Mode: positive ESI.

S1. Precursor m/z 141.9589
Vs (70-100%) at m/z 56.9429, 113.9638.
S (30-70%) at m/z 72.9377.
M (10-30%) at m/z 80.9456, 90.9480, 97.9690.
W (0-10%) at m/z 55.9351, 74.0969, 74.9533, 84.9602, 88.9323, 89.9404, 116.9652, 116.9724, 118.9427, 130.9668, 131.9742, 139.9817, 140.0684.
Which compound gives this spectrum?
Probably not a sample metabolite as such: iron adduct ion, FeC3H4NO2+. Estimated probability 0.97. Elutes at 7.1 min.

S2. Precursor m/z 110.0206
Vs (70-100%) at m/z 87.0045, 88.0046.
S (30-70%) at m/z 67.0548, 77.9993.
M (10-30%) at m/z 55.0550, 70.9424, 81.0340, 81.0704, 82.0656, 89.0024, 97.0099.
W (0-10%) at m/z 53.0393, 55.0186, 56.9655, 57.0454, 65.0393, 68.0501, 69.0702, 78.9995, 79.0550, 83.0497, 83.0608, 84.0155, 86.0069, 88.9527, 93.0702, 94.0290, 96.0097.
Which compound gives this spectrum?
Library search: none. No confident formula. Small ions: 65.0393 C5H5+, 55.0186 C3H3O+. Elutes at 7.1 min.

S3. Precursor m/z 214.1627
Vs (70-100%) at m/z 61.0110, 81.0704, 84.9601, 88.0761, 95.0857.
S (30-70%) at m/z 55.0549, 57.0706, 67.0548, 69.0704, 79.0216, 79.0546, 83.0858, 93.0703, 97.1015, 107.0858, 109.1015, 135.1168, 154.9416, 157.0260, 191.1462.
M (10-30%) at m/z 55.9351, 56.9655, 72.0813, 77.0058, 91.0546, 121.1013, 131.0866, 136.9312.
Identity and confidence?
Tentative composition C12H24NS+. A better scan would help confirm this. Estimated probability 0.88. Elutes at 7.2 min.

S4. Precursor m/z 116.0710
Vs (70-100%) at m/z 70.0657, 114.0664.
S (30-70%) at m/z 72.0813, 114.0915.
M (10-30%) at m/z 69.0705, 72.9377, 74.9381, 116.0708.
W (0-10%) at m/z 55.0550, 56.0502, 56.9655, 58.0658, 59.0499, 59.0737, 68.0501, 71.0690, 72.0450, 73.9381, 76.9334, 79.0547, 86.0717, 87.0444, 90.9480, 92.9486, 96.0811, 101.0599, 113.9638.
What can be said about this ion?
Fragment formulas: 72.0813 C4H10N+, 70.0657 C4H8N+, 58.0658 C3H8N+, 55.0550 C4H7+. C5H10NO2+; most likely C5H9NO2 as [M+H]+. No structure assigned. Elutes at 7.2 min.

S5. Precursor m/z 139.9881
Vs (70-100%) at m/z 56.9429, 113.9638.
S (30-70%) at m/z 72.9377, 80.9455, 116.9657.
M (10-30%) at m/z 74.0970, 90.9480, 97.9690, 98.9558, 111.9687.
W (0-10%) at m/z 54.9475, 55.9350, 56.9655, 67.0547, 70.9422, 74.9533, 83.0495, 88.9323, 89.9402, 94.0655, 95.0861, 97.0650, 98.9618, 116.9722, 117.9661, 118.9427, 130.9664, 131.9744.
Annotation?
Likely inorganic or metal-containing ion. Estimated probability 0.80. Elutes at 7.2 min.

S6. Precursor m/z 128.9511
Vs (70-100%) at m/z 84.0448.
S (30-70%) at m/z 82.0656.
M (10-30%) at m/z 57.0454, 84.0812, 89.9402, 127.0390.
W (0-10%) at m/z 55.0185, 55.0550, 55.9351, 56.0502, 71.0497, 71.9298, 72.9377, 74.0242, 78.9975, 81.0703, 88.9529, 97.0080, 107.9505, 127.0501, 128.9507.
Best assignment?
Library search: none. No confident formula. Elutes at 7.2 min.

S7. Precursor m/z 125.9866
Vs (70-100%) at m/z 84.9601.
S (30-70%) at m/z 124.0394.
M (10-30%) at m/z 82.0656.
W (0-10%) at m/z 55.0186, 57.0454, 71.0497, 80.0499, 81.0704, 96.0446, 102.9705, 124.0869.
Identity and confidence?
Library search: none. No confident formula. Elutes at 7.3 min.

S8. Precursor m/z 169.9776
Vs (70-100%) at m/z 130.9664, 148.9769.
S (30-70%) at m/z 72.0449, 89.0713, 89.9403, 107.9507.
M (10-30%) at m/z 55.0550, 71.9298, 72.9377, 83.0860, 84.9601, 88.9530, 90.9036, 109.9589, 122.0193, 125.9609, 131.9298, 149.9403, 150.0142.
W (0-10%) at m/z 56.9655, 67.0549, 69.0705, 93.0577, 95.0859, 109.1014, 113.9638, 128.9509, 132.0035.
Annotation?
Likely inorganic or metal-containing ion. A better scan would help confirm this. Estimated probability 0.78. Elutes at 7.3 min.

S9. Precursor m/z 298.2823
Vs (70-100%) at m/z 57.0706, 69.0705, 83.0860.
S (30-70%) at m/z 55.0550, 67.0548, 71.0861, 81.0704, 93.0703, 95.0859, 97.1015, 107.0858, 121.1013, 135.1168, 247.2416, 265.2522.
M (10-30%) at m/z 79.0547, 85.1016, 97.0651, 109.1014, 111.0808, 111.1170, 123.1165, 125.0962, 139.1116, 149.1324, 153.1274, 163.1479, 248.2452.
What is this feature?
Tentative composition C19H37O2+. What was isolated is the M+1 isotope of that ion. Estimated probability 0.76. Elutes at 7.3 min.

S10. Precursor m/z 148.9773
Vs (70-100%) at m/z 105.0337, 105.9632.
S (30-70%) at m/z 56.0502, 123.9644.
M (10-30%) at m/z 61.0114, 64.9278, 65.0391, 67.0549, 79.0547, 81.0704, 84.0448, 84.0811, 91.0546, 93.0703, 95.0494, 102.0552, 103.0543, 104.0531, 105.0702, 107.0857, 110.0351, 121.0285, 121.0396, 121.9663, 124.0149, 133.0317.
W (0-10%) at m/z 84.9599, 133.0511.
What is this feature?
Likely inorganic or metal-containing ion. A better scan would help confirm this. Estimated probability 0.78. Elutes at 7.3 min.

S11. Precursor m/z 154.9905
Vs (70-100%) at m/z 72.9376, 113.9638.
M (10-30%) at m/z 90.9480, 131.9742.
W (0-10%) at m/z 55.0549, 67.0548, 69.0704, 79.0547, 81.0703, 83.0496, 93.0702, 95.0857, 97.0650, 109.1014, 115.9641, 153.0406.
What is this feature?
Probably not a sample metabolite as such: iron adduct ion, FeC4H7N2O+. Estimated probability 0.94. Elutes at 7.3 min.

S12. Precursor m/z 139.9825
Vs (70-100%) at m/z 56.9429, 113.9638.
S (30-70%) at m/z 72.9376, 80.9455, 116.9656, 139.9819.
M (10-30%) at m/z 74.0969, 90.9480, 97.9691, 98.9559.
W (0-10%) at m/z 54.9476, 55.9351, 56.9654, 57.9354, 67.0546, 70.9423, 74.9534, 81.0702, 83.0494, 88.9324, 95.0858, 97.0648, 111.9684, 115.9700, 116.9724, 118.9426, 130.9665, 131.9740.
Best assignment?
Likely inorganic or metal-containing ion. Estimated probability 0.80. Elutes at 7.3 min.

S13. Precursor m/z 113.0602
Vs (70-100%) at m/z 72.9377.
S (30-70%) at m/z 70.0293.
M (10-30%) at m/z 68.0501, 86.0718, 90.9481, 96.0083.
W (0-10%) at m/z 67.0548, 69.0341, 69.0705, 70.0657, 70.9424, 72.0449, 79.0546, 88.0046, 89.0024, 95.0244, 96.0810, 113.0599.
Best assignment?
Tentative composition C6H9O2+. This spectrum alone may not be enough to confirm it. Some main peaks are unassigned, so the spectrum may be mixed. Elutes at 7.3 min.

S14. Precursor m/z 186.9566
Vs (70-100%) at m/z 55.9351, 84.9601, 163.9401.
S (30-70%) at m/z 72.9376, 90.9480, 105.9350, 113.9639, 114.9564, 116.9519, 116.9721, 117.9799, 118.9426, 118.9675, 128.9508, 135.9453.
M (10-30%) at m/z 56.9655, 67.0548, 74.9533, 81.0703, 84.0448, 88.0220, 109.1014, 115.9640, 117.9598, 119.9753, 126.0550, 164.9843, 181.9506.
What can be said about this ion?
Likely inorganic or metal-containing ion. Estimated probability 0.80. Elutes at 7.3 min.

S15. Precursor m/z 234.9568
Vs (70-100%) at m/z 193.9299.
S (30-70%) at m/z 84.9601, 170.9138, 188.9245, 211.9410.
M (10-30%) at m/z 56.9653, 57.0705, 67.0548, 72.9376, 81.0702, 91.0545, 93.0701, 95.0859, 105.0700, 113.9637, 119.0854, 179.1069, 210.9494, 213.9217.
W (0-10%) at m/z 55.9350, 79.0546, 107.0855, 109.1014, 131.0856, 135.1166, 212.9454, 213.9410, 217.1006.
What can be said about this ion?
Likely inorganic or metal-containing ion. A better scan would help confirm this. Estimated probability 0.78. Elutes at 7.3 min.

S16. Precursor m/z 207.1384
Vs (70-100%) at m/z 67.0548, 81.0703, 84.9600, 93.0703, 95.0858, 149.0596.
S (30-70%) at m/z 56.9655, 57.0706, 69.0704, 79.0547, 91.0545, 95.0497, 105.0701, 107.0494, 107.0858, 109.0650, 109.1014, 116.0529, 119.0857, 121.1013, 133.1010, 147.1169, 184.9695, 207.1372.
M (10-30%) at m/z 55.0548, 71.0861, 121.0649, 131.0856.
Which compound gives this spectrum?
Fragments: 149.0596 C9H9O2+, 81.0703 C6H9+. Tentative composition C13H19O2+. Estimated probability 0.75. Elutes at 7.3 min.

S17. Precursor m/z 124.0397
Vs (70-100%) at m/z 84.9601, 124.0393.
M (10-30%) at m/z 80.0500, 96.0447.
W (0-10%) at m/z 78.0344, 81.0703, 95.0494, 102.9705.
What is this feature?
Peaks explained: 96.0447 C5H6NO+, 80.0500 C5H6N+, 78.0344 C5H4N+. Ion formula C6H6NO2+; adduct and structure open. Elutes at 7.3 min.

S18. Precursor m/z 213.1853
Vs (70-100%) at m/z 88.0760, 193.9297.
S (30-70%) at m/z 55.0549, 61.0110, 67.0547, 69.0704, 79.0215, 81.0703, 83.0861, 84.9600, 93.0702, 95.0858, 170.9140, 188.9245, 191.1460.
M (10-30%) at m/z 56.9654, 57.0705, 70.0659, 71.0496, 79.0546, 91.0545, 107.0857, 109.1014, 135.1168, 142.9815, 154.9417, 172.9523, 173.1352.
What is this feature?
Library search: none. No confident formula. Small ions: 95.0858 C7H11+, 81.0703 C6H9+, 69.0704 C5H9+, 67.0547 C5H7+, 55.0549 C4H7+. Elutes at 7.3 min.

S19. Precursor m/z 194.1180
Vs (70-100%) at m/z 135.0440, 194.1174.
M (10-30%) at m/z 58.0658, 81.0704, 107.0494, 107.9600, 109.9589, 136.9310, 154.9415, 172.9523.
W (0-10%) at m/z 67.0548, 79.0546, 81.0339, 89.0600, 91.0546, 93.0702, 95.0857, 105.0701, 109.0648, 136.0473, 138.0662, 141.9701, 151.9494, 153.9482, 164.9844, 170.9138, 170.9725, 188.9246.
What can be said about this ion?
Assigned ions: 135.0440 C8H7O2+, 107.0494 C7H7O+, 81.0704 C6H9+, 81.0339 C5H5O+, 67.0548 C5H7+, 58.0658 C3H8N+. C11H16NO2+; most likely C11H15NO2 as [M+H]+. No structure assigned. Estimated probability 0.77. Elutes at 7.3 min.

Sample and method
Organism: Mus musculus
Acquired on: Q Exactive Plus
Preparation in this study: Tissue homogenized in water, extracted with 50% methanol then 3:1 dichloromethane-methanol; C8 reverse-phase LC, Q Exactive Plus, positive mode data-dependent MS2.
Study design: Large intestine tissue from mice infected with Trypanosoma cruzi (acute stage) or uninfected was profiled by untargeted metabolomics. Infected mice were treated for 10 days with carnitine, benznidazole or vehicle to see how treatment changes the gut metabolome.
Run details: intestine segment position: C; health: acute Chagas disease (T. cruzi infected); treatment: carnitine; time: 10 days of treatment; material: large intestine tissue
Dataset: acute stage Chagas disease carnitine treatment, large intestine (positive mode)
